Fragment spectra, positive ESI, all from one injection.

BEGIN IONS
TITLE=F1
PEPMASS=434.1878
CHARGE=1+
434.1884 999 C17H32N5O4S2+ (precursor)
169.0971 319 C8H13N2O2+
201.0690 230
72.0810 208 C4H10N+
70.0654 126 C4H8N+
127.0864 123 C6H11N2O+
323.1567 118 C12H27N4O2S2+
126.0548 87 C6H8NO2+
198.9852 81
213.1230 78 C10H17N2O3+
END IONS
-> Ion C17H32N5O4S2+, likely [M+H]+ of C17H31N5O4S2; structure open. This scan alone may not settle the call. Elutes at 0.3 min.

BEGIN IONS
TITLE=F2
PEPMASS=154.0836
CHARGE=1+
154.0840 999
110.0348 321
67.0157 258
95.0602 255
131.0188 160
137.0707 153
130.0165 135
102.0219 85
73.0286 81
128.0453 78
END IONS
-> Best ion formula, uncertain: C6H13NNaO2+. The call may need more than this one scan. Elutes at 0.3 min.

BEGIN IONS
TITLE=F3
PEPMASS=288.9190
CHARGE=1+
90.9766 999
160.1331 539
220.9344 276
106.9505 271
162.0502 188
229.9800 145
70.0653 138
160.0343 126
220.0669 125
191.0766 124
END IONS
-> Reads as inorganic or metal-containing ion. This scan alone may not settle the call. Elutes at 0.3 min.

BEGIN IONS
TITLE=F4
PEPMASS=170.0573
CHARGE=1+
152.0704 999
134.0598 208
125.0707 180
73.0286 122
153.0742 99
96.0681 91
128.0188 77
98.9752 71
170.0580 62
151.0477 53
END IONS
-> Low-mass fragments fit 73.0286 C3H5O2+. Elutes at 0.3 min.

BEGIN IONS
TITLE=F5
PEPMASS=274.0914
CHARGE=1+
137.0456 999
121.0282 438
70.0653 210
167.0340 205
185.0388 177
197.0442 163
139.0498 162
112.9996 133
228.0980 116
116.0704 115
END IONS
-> Composition C11H16NO7+; not identified further. Elutes at 0.3 min.

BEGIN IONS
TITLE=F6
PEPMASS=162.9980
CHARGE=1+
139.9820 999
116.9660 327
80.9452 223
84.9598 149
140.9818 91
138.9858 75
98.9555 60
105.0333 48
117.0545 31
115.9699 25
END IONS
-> Reads as inorganic or metal-containing ion. Elutes at 0.1 min.

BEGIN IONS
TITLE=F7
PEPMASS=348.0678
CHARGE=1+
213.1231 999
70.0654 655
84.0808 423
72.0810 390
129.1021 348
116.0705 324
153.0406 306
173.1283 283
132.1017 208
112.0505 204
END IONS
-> Low-mass fragments fit 116.0705 C5H10NO2+, 84.0808 C5H10N+, 72.0810 C4H10N+, 70.0654 C4H8N+. Formula candidates: C12H18N3O5S2+ 0.26. Elutes at 0.3 min.

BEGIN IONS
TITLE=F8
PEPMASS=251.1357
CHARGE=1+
251.1361 999 C11H20N2NaO3+ (precursor)
232.1177 759
186.1122 490 C9H16NO3+ (C2H4NNa lost)
214.1071 252
134.0323 226
72.0810 168 C4H10N+
233.1210 139
204.1228 126
196.0965 112 C10H14NO3+ (CH6NNa lost)
84.0808 104 C5H10N+
END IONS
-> Best ion formula, uncertain: C11H20N2NaO3+. Another ion of the same compound would help confirm this. Elutes at 0.3 min.

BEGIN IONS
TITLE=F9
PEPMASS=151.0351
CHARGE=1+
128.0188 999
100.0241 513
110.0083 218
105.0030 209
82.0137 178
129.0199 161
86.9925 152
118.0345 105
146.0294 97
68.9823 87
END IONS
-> Likely magnesium adduct ion: MgC5H7N2O2+. Elutes at 0.2 min.

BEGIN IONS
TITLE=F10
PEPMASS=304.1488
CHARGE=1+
72.0810 999 C4H10N+
143.1177 736 C7H15N2O+
86.0964 600 C5H12N+
116.0705 590 C5H10NO2+
129.1021 534 C6H13N2O+
84.0808 530 C5H10N+
133.0605 340 C4H9N2O3+
130.0860 334 C6H12NO2+
148.0602 255 C5H10NO4+
70.0654 222 C4H8N+
END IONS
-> Tentatively Val-Gly-Glu, CC(C)C(N)C(=O)NCC(=O)NC(CCC(=O)O)C(=O)O or a related isomer (C12H21N3O6, [M+H]+). Elutes at 0.4 min.
Ranked candidates for C12H21N3O6 [M+H]+: Val-Gly-Glu, CC(C)C(N)C(=O)NCC(=O)NC(CCC(=O)O)C(=O)O: 0.43; Gly-Val-Glu, CC(C)C(NC(=O)CN)C(=O)NC(CCC(=O)O)C(=O)O: 0.03; other: 0.54

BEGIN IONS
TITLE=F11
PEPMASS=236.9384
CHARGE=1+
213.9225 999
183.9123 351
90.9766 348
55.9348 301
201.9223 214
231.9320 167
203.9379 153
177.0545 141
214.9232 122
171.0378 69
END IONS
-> Reads as inorganic or metal-containing ion. Elutes at 0.1 min.

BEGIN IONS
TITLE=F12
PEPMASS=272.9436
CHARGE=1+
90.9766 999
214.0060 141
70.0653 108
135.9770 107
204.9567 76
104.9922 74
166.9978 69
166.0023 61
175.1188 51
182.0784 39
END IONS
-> Reads as inorganic or metal-containing ion. This scan alone may not settle the call. Elutes at 0.3 min.

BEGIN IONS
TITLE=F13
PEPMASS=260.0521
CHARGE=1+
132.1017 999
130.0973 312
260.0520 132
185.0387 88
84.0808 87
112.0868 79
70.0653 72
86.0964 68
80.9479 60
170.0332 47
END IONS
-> Low-mass fragments fit 70.0653 C4H8N+. Formula candidates: C9H14N3O2S2+ 0.30. Elutes at 0.3 min.

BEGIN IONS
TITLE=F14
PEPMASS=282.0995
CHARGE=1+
246.0790 999 C10H16NO4S+ (2 H2O lost)
264.0894 709 C10H18NO5S+ (H2O lost)
133.0316 612 C5H9O2S+
200.0736 367 C9H14NO2S+ (CH6O4 lost)
218.0843 362 C9H16NO3S+ (CH2O2 + H2O lost)
104.0527 329 C4H10NS+
81.0336 290 C5H5O+
182.0632 238 C9H12NOS+
190.0707 233 C7H12NO5+ (C3H8OS lost)
150.0582 208 C5H12NO2S+
END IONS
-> Ion C10H20NO6S+, likely [M+H]+ of C10H19NO6S; structure open. Elutes at 0.4 min.
Ranked candidates for C10H19NO6S [M+H]+: CSCCC(NCC(=O)C(O)C(O)CO)C(=O)O: 0.12; other: 0.88

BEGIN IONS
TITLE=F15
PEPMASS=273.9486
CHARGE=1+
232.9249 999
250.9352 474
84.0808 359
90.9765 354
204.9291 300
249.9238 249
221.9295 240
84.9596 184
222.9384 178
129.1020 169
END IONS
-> Reads as inorganic or metal-containing ion. Elutes at 0.2 min.

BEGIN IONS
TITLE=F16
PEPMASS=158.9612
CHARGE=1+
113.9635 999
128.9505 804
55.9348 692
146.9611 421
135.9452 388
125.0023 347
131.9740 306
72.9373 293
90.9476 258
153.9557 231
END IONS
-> Reads as inorganic or metal-containing ion. Elutes at 0.1 min.

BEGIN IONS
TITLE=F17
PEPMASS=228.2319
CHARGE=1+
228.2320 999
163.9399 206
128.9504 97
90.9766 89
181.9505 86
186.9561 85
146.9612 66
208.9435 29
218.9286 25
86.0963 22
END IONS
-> Reads as inorganic or metal-containing ion. Elutes at 0.2 min.

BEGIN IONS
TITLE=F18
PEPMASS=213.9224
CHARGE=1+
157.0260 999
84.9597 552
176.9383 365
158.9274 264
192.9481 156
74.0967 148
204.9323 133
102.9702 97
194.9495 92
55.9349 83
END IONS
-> Reads as inorganic or metal-containing ion. Elutes at 0.1 min.

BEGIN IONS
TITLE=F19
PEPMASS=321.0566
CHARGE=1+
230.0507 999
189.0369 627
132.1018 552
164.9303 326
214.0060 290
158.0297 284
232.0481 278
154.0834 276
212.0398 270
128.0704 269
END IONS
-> No annotation. Elutes at 0.3 min.

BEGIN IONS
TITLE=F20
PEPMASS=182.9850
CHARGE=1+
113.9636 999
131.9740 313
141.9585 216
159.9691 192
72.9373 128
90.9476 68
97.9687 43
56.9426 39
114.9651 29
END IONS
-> Reads as inorganic or metal-containing ion. Elutes at 0.1 min.

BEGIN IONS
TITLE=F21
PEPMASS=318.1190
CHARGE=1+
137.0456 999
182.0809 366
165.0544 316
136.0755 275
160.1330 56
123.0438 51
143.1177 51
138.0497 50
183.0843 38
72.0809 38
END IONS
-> No confident match or formula. Elutes at 0.4 min.

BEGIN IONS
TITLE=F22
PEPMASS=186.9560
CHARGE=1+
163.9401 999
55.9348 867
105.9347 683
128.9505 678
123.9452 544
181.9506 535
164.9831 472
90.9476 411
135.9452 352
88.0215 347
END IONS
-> Reads as inorganic or metal-containing ion. Elutes at 0.1 min.

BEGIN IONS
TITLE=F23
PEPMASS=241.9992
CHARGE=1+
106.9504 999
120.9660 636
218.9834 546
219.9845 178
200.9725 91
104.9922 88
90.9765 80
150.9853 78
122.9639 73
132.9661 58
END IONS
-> Reads as inorganic or metal-containing ion. Elutes at 0.2 min.

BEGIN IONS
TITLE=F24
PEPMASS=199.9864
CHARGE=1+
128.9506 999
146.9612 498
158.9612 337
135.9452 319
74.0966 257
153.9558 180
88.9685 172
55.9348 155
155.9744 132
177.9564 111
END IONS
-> Reads as inorganic or metal-containing ion. Elutes at 0.1 min.

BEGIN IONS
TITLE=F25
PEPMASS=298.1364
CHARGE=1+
298.1363 999 C11H21N3NaO5+ (precursor)
162.0500 381 C4H8N3O4+
229.9799 195
280.1259 164 C11H19N3NaO4+ (H2O lost)
197.0893 106 C7H14N2NaO3+
179.0788 95 C7H12N2NaO2+
239.1136 81
262.1156 79
164.9299 69
193.1082 42 C8H17O5+
END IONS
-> Ion C11H21N3NaO5+, likely [M+Na]+ of C11H21N3O5; structure open. Likely class: Carboxylic acids and derivatives. Another ion of the same compound would help confirm this. Elutes at 0.3 min.

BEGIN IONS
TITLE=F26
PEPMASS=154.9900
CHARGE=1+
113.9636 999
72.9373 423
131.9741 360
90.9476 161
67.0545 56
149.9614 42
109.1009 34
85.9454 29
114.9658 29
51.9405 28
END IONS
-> Reads as inorganic or metal-containing ion. Elutes at 0.1 min.

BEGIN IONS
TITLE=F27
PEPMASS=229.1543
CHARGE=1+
229.1542 999 C11H21N2O3+ (precursor)
142.0860 150 C7H12NO2+ (C4H9NO lost)
100.0755 117 C5H10NO+
70.0653 79 C4H8N+
60.0811 35 C3H10N+
124.0755 20 C7H10NO+
58.0655 15 C3H8N+
170.0807 13 C8H12NO3+ (C3H9N lost)
114.0911 13 C6H12NO+
143.0896 12
END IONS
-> [M]+ of C11H21N2O3; best candidate, uncertain: Tmap, CC(C(=O)N1CCCC1C(=O)[O-])[N+](C)(C)C. Likely class: Carboxylic acids and derivatives. Elutes at 0.3 min.
Ranked candidates for C11H20N2O3 [M]+: Tmap, CC(C(=O)N1CCCC1C(=O)[O-])[N+](C)(C)C: 0.69; other: 0.31

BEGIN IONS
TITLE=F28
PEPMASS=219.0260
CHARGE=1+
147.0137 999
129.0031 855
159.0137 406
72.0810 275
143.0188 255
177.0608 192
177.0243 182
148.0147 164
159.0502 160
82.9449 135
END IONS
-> Not annotated. Elutes at 0.3 min.

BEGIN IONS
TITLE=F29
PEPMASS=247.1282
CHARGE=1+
86.0964 999 C5H12N+
72.0810 817 C4H10N+
200.1277 322
148.0602 244 C5H10NO4+ (C5H9NO lost)
183.1122 150 C9H15N2O2+ (CH2O2 + H2O lost)
84.0444 141 C4H6NO+
247.1288 122 C10H19N2O5+ (precursor)
118.0860 114 C5H12NO2+
99.0439 95 C5H7O2+
229.1185 90 C10H17N2O4+ (H2O lost)
END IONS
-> Tentatively aspartylleucine, CC(C)CC(NC(=O)C(N)CC(=O)O)C(=O)O or a related isomer (C10H18N2O5, [M+H]+). Elutes at 0.4 min.

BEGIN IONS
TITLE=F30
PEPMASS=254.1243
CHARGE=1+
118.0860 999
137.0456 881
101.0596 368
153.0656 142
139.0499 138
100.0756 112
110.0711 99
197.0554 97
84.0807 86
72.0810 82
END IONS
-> Low-mass fragments fit 118.0860 C5H12NO2+, 84.0807 C5H10N+, 72.0810 C4H10N+. Elutes at 0.3 min.

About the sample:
Sample origin: Mus musculus
Instrument: Q Exactive
Study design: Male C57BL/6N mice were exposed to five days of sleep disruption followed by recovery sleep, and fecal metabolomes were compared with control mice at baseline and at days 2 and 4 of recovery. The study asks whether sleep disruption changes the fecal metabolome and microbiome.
Material: feces
Method: C18 UHPLC, Q Exactive, positive mode
Strain: C57BL/6N
Project: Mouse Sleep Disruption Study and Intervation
